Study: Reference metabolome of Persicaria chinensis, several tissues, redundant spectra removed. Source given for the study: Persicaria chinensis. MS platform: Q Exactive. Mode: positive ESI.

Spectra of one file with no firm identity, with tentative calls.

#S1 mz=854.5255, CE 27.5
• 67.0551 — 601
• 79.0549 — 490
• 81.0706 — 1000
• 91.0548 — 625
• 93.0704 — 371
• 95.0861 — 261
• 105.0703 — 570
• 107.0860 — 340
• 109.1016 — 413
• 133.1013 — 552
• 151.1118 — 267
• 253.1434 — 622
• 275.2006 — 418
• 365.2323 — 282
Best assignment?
Low-mass fragments fit 151.1118 C10H15O+, 133.1013 C10H13+, 109.1016 C8H13+, 107.0860 C8H11+, 105.0703 C8H9+, 95.0861 C7H11+, 93.0704 C7H9+, 91.0548 C7H7+. No confident formula. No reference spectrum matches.

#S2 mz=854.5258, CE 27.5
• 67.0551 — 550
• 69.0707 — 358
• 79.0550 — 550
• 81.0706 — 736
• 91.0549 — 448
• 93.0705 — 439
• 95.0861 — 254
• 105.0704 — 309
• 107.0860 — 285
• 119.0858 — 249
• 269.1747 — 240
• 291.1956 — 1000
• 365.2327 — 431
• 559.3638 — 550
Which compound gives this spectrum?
Low-mass fragments fit 119.0858 C9H11+, 107.0860 C8H11+, 105.0704 C8H9+, 95.0861 C7H11+, 93.0705 C7H9+, 91.0549 C7H7+. No confident formula. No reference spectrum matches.

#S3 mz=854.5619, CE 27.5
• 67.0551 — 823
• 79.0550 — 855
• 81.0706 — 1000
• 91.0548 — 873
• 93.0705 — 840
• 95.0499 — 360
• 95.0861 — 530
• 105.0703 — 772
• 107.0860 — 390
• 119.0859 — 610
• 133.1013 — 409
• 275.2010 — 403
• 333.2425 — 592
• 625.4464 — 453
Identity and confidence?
Low-mass fragments fit 133.1013 C10H13+, 119.0859 C9H11+, 107.0860 C8H11+, 105.0703 C8H9+, 95.0861 C7H11+, 91.0548 C7H7+. No confident formula. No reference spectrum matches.

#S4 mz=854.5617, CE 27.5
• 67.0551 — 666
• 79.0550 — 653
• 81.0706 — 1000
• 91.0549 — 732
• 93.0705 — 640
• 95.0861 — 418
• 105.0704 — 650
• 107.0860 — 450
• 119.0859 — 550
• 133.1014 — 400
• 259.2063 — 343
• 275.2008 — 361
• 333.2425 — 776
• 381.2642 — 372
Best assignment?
Low-mass fragments fit 133.1014 C10H13+, 119.0859 C9H11+, 107.0860 C8H11+, 105.0704 C8H9+, 95.0861 C7H11+, 93.0705 C7H9+. No confident formula. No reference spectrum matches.

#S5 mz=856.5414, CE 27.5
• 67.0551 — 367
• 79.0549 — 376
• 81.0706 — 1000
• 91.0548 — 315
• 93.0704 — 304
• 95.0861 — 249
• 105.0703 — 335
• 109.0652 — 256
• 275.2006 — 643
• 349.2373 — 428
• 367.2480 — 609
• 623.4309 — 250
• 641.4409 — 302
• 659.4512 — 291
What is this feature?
Low-mass fragments fit 109.0652 C7H9O+, 105.0703 C8H9+, 95.0861 C7H11+, 93.0704 C7H9+, 91.0548 C7H7+. No confident formula. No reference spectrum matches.

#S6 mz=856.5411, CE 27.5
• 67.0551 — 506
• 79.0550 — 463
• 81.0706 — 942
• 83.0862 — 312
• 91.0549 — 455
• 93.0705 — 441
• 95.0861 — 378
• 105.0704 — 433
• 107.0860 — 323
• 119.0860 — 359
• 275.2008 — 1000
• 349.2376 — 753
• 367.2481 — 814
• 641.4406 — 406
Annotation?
Low-mass fragments fit 119.0860 C9H11+, 107.0860 C8H11+, 105.0704 C8H9+, 95.0861 C7H11+, 93.0705 C7H9+. No confident formula. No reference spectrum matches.

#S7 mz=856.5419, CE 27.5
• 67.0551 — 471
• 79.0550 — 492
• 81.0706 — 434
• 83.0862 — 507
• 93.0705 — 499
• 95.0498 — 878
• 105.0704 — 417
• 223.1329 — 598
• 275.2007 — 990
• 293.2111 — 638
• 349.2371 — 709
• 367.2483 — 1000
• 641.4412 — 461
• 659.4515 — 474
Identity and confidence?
Low-mass fragments fit 105.0704 C8H9+, 95.0498 C6H7O+, 93.0705 C7H9+. No confident formula. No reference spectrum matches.

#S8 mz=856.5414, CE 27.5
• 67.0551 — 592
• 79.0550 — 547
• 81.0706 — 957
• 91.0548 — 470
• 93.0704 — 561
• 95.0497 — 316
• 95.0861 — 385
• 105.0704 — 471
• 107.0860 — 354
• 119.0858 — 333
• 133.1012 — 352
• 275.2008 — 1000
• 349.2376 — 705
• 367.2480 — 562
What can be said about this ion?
Low-mass fragments fit 133.1012 C10H13+, 119.0858 C9H11+, 107.0860 C8H11+, 105.0704 C8H9+, 95.0861 C7H11+, 95.0497 C6H7O+, 93.0704 C7H9+, 91.0548 C7H7+. No confident formula. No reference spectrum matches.

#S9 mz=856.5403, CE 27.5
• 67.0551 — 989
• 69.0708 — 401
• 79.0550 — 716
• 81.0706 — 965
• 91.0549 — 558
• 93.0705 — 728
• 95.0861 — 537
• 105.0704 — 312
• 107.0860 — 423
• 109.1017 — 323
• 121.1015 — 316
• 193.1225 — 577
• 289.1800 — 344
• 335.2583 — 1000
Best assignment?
Low-mass fragments fit 121.1015 C9H13+, 109.1017 C8H13+, 107.0860 C8H11+, 105.0704 C8H9+, 95.0861 C7H11+, 93.0705 C7H9+, 91.0549 C7H7+. No confident formula. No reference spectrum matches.

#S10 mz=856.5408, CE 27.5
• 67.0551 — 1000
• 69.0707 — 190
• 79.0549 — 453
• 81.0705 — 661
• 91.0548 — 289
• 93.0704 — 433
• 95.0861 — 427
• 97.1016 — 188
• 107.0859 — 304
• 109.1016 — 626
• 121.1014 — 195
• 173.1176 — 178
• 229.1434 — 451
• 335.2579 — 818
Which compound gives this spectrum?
Low-mass fragments fit 173.1176 C9H17O3+, 121.1014 C9H13+, 109.1016 C8H13+, 107.0859 C8H11+, 97.1016 C7H13+, 95.0861 C7H11+, 93.0704 C7H9+, 91.0548 C7H7+. No confident formula. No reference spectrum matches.

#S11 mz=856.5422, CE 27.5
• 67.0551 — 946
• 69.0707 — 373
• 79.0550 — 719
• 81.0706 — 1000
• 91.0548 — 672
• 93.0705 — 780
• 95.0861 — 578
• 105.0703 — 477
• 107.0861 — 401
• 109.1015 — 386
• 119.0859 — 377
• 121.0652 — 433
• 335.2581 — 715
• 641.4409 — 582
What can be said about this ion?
Low-mass fragments fit 121.0652 C8H9O+, 119.0859 C9H11+, 109.1015 C8H13+, 107.0861 C8H11+, 105.0703 C8H9+, 95.0861 C7H11+, 93.0705 C7H9+, 91.0548 C7H7+. No confident formula. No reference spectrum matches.

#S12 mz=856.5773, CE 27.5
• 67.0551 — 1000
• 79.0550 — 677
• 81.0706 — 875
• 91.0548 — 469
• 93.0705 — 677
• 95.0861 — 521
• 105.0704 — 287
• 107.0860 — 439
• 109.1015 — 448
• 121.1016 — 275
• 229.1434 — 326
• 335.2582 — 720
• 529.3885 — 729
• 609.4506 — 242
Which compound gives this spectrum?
Low-mass fragments fit 121.1016 C9H13+, 109.1015 C8H13+, 107.0860 C8H11+, 105.0704 C8H9+, 95.0861 C7H11+, 93.0705 C7H9+, 91.0548 C7H7+. No confident formula. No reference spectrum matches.

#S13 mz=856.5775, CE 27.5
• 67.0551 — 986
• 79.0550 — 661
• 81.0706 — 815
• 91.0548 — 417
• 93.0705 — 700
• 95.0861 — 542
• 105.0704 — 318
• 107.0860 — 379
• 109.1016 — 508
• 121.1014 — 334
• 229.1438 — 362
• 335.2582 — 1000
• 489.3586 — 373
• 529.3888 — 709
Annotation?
Low-mass fragments fit 121.1014 C9H13+, 109.1016 C8H13+, 107.0860 C8H11+, 105.0704 C8H9+, 95.0861 C7H11+, 93.0705 C7H9+, 91.0548 C7H7+. No confident formula. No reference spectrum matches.

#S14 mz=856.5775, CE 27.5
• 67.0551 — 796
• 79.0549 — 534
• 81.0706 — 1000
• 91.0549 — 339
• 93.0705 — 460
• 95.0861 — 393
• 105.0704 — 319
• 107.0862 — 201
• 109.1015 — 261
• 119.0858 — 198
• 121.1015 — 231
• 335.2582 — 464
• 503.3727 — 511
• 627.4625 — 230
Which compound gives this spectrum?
Low-mass fragments fit 121.1015 C9H13+, 119.0858 C9H11+, 109.1015 C8H13+, 107.0862 C8H11+, 105.0704 C8H9+, 95.0861 C7H11+, 93.0705 C7H9+, 91.0549 C7H7+. No confident formula. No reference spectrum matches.

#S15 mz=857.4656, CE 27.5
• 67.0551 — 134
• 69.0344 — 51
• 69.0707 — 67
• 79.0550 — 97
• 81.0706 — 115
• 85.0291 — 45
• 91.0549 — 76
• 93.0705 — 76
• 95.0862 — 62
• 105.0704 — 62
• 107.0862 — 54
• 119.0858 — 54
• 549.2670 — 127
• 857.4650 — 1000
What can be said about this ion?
Low-mass fragments fit 119.0858 C9H11+, 107.0862 C8H11+, 105.0704 C8H9+, 95.0862 C7H11+, 93.0705 C7H9+, 91.0549 C7H7+. No confident formula. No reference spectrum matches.

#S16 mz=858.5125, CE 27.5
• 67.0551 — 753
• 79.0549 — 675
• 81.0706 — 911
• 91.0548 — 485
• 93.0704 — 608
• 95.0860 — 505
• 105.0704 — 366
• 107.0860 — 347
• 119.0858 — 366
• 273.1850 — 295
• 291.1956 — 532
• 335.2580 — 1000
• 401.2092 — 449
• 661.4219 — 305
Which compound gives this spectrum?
Low-mass fragments fit 119.0858 C9H11+, 107.0860 C8H11+, 105.0704 C8H9+, 95.0860 C7H11+, 93.0704 C7H9+, 91.0548 C7H7+. No confident formula. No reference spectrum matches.

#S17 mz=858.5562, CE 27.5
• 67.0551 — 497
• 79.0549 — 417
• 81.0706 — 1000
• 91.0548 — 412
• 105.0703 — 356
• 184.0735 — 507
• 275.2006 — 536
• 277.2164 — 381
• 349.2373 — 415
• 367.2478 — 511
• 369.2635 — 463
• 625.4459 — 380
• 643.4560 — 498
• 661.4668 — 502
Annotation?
Low-mass fragments fit 105.0703 C8H9+, 91.0548 C7H7+. No confident formula. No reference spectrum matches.

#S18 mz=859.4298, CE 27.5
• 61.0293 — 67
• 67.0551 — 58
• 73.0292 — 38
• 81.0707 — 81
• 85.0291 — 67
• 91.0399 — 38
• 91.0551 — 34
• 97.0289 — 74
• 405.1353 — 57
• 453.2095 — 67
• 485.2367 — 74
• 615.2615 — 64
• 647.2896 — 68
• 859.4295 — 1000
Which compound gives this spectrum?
Low-mass fragments fit 97.0289 C5H5O2+. No confident formula. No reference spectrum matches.

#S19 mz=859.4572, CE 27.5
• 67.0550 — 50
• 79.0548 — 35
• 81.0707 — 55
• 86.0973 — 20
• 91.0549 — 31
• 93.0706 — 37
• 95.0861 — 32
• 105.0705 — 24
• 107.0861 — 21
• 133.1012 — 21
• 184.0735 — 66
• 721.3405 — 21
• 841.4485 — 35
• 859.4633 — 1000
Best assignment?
Mass differences fit H2O to 841.4485. Low-mass fragments fit 133.1012 C10H13+, 107.0861 C8H11+, 105.0705 C8H9+, 95.0861 C7H11+, 79.0548 C6H7+. No confident formula. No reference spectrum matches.

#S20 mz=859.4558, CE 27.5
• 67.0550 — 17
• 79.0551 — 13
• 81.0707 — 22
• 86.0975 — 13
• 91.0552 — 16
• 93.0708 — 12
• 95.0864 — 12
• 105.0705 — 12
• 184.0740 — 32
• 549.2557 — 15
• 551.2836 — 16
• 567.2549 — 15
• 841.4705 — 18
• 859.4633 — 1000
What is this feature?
Low-mass fragments fit 105.0705 C8H9+. No confident formula. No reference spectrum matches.

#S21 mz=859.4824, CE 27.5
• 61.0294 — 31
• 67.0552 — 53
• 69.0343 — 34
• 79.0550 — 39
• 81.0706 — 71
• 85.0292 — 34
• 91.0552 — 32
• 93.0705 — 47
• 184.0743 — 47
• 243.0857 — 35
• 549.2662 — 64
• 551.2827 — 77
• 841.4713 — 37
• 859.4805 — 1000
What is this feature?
Mass differences fit H2O to 841.4713. Low-mass fragments fit 93.0705 C7H9+. No confident formula. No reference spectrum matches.

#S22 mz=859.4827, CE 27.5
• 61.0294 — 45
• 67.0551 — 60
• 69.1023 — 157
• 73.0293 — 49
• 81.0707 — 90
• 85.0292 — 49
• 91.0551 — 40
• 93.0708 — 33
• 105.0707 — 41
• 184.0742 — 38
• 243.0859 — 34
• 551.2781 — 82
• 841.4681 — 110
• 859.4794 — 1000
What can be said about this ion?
No confident formula. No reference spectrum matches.

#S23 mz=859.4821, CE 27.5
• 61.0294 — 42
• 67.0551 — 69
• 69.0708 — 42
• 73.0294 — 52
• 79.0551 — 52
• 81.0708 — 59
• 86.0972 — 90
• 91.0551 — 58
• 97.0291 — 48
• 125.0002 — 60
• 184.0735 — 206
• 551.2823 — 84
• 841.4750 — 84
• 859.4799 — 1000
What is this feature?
No confident formula. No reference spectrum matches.

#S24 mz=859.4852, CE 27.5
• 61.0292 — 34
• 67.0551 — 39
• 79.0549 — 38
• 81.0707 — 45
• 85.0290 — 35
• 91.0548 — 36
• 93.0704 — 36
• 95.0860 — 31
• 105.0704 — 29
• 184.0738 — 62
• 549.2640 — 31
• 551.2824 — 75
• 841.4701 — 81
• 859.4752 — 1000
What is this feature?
Low-mass fragments fit 105.0704 C8H9+, 95.0860 C7H11+, 93.0704 C7H9+, 91.0548 C7H7+, 85.0290 C4H5O2+. No confident formula. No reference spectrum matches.

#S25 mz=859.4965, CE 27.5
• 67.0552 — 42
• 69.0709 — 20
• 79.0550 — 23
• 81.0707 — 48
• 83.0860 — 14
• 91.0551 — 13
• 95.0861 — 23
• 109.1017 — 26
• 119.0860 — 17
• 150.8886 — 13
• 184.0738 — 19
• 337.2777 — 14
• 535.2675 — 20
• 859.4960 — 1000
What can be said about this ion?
Low-mass fragments fit 119.0860 C9H11+, 109.1017 C8H13+, 95.0861 C7H11+, 83.0860 C6H11+. No confident formula. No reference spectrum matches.

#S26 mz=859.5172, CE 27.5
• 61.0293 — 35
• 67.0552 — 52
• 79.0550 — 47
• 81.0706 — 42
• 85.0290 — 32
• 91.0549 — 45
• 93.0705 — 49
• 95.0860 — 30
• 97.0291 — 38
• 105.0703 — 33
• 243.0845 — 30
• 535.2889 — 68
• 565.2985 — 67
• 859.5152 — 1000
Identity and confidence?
Low-mass fragments fit 105.0703 C8H9+, 95.0860 C7H11+, 93.0705 C7H9+, 91.0549 C7H7+, 85.0290 C4H5O2+. No confident formula. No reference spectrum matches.

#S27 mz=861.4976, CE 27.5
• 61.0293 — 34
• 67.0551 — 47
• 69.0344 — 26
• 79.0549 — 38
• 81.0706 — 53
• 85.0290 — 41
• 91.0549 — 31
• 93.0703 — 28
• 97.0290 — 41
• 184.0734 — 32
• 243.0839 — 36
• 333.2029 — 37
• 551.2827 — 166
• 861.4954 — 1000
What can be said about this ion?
Low-mass fragments fit 97.0290 C5H5O2+, 93.0703 C7H9+, 91.0549 C7H7+, 85.0290 C4H5O2+. No confident formula. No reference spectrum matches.

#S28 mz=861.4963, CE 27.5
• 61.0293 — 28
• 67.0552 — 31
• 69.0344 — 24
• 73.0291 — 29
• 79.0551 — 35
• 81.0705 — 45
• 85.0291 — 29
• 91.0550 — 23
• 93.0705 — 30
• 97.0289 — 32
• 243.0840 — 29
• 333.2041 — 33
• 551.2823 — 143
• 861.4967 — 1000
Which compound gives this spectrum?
Low-mass fragments fit 97.0289 C5H5O2+, 93.0705 C7H9+. No confident formula. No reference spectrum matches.

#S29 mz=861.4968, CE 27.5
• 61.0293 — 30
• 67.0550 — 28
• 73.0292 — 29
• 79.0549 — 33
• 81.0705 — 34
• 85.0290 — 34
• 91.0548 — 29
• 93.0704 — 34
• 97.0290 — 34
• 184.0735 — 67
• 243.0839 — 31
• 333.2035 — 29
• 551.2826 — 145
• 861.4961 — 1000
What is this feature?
Low-mass fragments fit 97.0290 C5H5O2+, 93.0704 C7H9+, 91.0548 C7H7+, 85.0290 C4H5O2+. No confident formula. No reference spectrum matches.
